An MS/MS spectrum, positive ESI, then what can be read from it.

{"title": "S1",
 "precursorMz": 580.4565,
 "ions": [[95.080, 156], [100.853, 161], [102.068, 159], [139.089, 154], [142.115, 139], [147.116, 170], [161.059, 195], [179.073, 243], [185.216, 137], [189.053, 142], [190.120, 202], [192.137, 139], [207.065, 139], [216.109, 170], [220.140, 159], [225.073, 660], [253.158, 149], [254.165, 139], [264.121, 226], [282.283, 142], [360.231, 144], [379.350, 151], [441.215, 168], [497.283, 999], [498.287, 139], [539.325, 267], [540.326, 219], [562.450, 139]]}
Best ion formula, uncertain: C34H62NO6+. Much of the strong signal is not assigned to this ion. tR 623 s.

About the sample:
Species named by the depositors: Homo sapiens
MS platform: maXis
Preparation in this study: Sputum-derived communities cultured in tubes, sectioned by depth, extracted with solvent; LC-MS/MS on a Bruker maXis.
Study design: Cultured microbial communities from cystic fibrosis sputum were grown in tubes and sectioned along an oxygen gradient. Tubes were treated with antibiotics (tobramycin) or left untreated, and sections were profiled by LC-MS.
Material: sputum culture section
Treatment: untreated
Study: 3D WinCF Tubes
Tags: cystic fibrosis
